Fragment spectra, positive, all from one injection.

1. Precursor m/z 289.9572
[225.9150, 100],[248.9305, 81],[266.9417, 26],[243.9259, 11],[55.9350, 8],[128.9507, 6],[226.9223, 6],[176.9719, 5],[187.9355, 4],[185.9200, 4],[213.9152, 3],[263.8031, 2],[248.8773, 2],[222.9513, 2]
Reads as inorganic or metal-containing ion. (p = 0.80). RT 23.7 min.

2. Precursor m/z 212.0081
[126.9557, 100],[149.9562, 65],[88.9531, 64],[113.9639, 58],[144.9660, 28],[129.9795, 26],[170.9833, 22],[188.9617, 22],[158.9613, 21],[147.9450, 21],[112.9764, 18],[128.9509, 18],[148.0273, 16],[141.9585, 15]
Reads as inorganic or metal-containing ion. (p = 0.80). RT 23.7 min.

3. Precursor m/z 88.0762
[60.0451, 100] = C2H6NO+ (C2H4 lost),[88.0762, 29] = C4H10NO+ precursor,[70.0658, 15] = C4H8N+ (H2O lost),[71.0134, 8],[71.0498, 2],[56.0501, 2]
Likely formula C4H9NO ([M+H]+, ion C4H10NO+). (p = 0.78). RT 23.8 min.
Candidates for C4H9NO [M+H]+, with the chance of each: N-ethylacetamide, CCNC(C)=O (0.27); Butyramide, CCCC(N)=O (0.08); other (0.65)

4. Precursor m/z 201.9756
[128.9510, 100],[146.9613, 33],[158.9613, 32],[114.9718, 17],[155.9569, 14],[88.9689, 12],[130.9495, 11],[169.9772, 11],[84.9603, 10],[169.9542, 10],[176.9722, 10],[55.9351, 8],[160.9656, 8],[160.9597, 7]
Reads as inorganic or metal-containing ion. (p = 0.80). RT 23.7 min.

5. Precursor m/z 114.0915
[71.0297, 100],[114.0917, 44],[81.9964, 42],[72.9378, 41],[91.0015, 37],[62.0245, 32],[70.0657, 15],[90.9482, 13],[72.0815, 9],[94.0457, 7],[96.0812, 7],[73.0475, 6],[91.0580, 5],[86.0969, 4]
Ion formula probably C6H12NO+. This spectrum alone may not be enough to confirm it. Some main peaks are unassigned, so the spectrum may be mixed. RT 23.8 min.

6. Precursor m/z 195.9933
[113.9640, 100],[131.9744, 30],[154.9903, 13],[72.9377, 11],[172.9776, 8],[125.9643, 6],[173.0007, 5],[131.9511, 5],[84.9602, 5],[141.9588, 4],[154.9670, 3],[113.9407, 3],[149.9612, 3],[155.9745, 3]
Reads as inorganic or metal-containing ion. (p = 0.80). RT 23.8 min.

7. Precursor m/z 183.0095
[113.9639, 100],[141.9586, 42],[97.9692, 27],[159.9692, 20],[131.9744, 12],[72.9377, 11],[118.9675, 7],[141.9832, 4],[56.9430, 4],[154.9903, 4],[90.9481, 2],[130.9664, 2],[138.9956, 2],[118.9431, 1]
Reads as inorganic or metal-containing ion. (p = 0.80). RT 23.8 min.

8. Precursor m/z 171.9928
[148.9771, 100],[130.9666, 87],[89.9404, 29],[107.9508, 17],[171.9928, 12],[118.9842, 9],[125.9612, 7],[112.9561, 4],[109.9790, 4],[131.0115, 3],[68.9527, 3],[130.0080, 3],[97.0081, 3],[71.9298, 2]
Reads as inorganic or metal-containing ion. (p = 0.80). RT 23.8 min.

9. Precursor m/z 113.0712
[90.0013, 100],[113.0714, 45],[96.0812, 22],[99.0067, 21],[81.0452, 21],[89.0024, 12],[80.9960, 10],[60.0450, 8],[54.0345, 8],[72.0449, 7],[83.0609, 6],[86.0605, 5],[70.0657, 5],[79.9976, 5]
Ion formula probably C5H9N2O+. A better scan would help confirm this. Some main peaks are unassigned, so the spectrum may be mixed. RT 23.8 min.

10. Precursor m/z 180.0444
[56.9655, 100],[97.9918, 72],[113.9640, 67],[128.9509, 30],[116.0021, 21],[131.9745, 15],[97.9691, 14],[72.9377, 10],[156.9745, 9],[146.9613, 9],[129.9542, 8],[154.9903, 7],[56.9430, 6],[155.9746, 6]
Probably not a sample metabolite as such: calcium adduct ion, CaC6H10N3O+. (p = 0.94). RT 23.7 min.

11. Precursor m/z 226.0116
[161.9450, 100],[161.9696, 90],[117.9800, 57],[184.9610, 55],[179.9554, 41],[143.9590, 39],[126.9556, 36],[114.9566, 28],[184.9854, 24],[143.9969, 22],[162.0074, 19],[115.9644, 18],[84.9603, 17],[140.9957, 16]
Reads as inorganic or metal-containing ion. (p = 0.80). RT 23.7 min.

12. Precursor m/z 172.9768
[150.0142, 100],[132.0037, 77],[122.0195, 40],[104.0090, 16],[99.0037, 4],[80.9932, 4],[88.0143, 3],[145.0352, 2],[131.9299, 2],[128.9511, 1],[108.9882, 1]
Reads as inorganic or metal-containing ion. A better scan would help confirm this. (p = 0.76). RT 23.8 min.

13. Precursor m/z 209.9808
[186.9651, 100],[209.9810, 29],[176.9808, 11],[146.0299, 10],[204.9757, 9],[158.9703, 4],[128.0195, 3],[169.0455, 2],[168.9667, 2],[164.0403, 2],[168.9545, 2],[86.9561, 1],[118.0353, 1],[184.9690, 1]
Reads as inorganic or metal-containing ion. (p = 0.80). RT 23.8 min.

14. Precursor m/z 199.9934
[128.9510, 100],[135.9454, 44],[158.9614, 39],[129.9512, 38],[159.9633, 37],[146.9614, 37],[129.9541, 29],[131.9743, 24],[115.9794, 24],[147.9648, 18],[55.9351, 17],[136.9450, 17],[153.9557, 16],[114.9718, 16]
Reads as inorganic or metal-containing ion. (p = 0.80). RT 23.7 min.

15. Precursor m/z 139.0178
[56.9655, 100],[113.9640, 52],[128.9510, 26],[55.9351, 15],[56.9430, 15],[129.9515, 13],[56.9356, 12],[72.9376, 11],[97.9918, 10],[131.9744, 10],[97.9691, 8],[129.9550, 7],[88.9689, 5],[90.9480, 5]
Reads as inorganic or metal-containing ion. (p = 0.80). RT 23.7 min.

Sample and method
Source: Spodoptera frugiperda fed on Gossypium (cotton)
Mass spectrometer: Q Exactive
Preparation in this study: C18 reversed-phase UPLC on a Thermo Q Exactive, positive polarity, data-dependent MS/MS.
Material: larval midgut content
Method: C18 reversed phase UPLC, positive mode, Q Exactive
Project: Massive Cotton pos gutcontent faeces
MassIVE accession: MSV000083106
